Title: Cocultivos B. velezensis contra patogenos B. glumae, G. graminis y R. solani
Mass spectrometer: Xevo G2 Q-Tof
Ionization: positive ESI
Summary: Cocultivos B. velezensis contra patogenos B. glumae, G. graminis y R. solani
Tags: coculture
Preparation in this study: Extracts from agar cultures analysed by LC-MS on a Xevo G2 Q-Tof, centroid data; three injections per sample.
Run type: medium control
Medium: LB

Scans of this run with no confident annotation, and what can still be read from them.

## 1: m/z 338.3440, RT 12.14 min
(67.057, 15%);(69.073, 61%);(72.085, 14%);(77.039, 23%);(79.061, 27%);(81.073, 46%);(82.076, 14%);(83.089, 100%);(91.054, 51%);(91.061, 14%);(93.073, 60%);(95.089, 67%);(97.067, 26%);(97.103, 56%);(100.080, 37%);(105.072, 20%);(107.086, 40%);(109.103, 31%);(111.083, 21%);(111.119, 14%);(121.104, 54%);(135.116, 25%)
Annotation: Composition C22H44NO+; not identified further. Some main peaks are unassigned, so the spectrum may be mixed.

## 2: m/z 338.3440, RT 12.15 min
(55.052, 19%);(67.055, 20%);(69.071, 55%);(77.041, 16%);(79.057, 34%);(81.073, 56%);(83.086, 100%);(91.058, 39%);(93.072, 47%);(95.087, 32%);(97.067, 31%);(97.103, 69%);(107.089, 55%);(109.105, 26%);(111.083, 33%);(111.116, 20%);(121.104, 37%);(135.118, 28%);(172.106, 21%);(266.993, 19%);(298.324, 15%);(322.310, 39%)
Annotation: Composition C22H44NO+; not identified further. A better scan would help confirm this. Some main peaks are unassigned, so the spectrum may be mixed.

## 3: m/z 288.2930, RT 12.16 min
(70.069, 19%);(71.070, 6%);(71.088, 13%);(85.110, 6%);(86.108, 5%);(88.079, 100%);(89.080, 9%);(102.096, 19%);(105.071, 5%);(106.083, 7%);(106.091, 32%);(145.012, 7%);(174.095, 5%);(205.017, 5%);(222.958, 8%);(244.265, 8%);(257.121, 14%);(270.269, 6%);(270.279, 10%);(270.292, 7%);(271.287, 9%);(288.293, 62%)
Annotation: Tentative composition C17H38NO2+. Some main peaks are unassigned, so the spectrum may be mixed.

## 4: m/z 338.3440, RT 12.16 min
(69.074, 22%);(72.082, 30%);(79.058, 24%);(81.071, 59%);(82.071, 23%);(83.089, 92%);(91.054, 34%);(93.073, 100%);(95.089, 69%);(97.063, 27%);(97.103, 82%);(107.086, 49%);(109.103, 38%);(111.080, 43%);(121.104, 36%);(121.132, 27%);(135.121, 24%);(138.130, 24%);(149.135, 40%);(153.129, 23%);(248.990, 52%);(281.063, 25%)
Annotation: Ion C22H44NO+, likely [M+H]+ of C22H43NO; structure open. Some main peaks are unassigned, so the spectrum may be mixed.

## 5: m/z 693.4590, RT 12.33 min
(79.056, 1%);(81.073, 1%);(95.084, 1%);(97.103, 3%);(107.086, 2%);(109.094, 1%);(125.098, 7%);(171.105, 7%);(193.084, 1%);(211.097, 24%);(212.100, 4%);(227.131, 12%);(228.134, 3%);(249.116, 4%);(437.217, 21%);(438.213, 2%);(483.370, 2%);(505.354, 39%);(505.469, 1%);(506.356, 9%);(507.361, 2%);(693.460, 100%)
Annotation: Tentative composition C37H66NaO10+.
Peak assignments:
- m/z 211.097 C11H15O4+
- m/z 437.217 C21H34NaO8+
- m/z 693.460 C37H66NaO10+ (precursor)

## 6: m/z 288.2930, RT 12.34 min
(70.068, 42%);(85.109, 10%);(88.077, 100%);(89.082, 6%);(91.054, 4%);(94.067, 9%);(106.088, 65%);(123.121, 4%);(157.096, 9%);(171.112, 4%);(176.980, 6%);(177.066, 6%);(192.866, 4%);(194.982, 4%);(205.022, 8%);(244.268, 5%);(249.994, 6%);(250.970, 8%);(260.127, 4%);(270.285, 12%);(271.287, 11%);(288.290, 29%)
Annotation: Tentative composition C17H38NO2+.

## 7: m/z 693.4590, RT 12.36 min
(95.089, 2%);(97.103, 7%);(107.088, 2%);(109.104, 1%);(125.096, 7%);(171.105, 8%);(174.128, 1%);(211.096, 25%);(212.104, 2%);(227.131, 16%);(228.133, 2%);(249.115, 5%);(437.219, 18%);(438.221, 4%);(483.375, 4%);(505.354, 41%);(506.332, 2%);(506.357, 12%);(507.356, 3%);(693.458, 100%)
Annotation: Tentative composition C37H66NaO10+.
Peak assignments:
- m/z 97.103 C7H13+
- m/z 125.096 C6H14NaO+
- m/z 211.096 C9H16NaO4+
- m/z 249.115 C14H17O4+
- m/z 437.219 C21H34NaO8+
- m/z 693.458 C37H66NaO10+ (precursor)

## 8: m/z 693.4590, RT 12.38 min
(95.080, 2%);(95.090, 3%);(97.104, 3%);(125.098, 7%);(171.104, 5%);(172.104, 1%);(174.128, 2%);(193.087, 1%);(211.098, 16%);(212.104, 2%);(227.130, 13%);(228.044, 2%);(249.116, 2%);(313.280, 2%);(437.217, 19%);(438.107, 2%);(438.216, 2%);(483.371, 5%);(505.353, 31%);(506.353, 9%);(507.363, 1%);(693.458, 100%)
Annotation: Tentative composition C37H66NaO10+.
Peak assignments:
- m/z 171.104 C9H15O3+
- m/z 193.087 C11H13O3+
- m/z 211.098 C11H15O4+
- m/z 227.130 C12H19O4+
- m/z 437.217 C21H34NaO8+
- m/z 505.353 C28H50NaO6+
- m/z 693.458 C37H66NaO10+ (precursor)

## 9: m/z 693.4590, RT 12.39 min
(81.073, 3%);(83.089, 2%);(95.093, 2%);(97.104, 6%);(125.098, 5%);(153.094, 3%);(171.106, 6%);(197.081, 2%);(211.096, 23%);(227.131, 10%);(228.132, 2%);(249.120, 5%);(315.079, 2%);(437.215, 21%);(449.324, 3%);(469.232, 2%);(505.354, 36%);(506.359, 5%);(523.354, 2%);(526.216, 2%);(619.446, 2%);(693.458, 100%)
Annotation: Tentative composition C37H66NaO10+.
Peak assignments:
- m/z 197.081 C10H13O4+
- m/z 211.096 C9H16NaO4+
- m/z 693.458 C37H66NaO10+ (precursor)

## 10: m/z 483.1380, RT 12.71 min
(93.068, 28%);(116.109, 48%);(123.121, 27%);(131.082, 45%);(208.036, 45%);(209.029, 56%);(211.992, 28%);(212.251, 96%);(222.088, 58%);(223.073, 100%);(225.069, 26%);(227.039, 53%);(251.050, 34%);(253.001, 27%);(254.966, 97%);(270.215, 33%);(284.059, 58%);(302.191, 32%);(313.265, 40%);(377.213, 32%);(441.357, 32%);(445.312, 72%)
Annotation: By mass alone: 131.082 C5H11N2O2+, 116.109 C6H14NO+.

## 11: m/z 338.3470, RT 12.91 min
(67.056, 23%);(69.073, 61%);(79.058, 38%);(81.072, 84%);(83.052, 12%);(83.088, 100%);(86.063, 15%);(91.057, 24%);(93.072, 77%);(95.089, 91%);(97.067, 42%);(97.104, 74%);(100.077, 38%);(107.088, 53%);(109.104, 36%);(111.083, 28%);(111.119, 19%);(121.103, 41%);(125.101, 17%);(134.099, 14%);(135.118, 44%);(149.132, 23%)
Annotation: By mass alone: 135.118 C10H15+.

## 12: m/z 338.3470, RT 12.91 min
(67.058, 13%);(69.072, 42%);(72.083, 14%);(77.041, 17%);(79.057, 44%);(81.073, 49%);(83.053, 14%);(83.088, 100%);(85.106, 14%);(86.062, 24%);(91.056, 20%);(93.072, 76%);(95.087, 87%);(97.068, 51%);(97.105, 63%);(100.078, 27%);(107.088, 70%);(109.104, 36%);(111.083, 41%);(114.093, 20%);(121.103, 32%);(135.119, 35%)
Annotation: Unassigned.

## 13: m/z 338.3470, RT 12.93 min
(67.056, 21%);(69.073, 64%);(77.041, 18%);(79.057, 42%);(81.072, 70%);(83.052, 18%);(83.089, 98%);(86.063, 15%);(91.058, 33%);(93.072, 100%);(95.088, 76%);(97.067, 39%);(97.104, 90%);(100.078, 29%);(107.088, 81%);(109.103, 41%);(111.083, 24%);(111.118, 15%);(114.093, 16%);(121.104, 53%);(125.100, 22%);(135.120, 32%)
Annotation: By mass alone: 111.118 C8H15+.

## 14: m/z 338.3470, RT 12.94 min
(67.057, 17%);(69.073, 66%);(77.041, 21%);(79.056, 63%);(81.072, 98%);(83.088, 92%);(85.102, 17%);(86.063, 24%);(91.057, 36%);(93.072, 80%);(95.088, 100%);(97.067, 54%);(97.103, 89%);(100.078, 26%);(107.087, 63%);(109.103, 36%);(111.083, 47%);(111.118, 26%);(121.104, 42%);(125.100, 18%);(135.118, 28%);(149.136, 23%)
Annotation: By mass alone: 135.118 C10H15+, 111.118 C8H15+, 109.103 C8H13+, 107.087 C8H11+, 85.102 C6H13+.

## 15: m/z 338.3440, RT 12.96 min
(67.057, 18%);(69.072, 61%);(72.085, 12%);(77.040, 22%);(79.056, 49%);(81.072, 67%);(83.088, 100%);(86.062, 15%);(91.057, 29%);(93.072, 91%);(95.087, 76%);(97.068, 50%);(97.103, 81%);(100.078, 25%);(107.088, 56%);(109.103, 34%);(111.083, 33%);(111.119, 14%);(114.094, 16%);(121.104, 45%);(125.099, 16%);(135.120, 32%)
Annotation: Tentative composition C22H44NO+. A better scan would help confirm this. Some main peaks are unassigned, so the spectrum may be mixed.

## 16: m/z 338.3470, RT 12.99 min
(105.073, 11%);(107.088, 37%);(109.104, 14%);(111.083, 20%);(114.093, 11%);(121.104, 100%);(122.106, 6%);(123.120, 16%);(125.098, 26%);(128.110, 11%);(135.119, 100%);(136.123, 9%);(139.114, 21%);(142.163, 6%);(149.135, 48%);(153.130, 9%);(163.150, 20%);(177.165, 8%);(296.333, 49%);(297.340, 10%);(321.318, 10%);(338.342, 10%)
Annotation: Ion C22H44NO+, likely [M+H]+ of C22H43NO; structure open. Some main peaks are unassigned, so the spectrum may be mixed.

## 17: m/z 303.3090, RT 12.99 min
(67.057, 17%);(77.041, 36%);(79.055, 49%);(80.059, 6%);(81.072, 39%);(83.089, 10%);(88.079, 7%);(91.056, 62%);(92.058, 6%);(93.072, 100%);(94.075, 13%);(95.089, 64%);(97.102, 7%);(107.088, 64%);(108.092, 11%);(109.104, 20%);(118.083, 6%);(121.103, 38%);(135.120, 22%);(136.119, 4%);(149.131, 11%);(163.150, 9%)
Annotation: By mass alone: 97.102 C7H13+, 79.055 C6H7+.

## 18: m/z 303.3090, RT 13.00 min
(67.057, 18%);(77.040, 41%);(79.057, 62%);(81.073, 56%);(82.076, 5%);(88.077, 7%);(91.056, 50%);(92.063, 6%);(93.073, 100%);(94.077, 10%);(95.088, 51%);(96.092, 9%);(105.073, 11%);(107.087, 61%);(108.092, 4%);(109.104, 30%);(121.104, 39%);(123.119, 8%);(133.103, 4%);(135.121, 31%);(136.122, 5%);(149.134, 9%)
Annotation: By mass alone: 88.077 C4H10NO+.

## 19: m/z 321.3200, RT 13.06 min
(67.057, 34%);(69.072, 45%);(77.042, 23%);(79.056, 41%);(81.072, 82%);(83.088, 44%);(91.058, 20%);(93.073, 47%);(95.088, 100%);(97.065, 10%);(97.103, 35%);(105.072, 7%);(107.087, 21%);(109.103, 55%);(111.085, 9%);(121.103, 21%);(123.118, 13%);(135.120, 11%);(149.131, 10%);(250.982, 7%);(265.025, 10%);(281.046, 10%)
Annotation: By mass alone: 121.103 C9H13+, 109.103 C8H13+, 97.065 C6H9O+.

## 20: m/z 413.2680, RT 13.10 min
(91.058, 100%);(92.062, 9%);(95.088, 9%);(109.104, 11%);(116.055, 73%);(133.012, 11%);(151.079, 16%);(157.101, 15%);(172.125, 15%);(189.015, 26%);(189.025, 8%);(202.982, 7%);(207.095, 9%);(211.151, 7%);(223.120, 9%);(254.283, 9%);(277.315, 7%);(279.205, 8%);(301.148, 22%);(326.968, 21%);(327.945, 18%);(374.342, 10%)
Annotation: Tentative composition C24H38NaO4+. This spectrum alone may not be enough to confirm it. Some main peaks are unassigned, so the spectrum may be mixed.

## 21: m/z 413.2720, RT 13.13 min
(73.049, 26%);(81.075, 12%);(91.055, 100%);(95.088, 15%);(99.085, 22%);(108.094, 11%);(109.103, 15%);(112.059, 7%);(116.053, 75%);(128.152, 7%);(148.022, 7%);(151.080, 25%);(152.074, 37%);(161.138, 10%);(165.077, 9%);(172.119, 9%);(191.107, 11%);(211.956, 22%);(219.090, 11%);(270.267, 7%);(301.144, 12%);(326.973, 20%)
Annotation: Tentative composition C26H37O4+. Some main peaks are unassigned, so the spectrum may be mixed.

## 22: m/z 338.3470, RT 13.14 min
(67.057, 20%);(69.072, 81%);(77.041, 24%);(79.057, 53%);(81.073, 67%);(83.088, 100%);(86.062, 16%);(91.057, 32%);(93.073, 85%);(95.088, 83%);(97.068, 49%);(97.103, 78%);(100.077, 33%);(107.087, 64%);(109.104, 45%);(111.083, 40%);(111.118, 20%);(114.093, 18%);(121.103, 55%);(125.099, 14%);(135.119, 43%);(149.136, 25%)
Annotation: By mass alone: 114.093 C6H12NO+, 111.118 C8H15+.
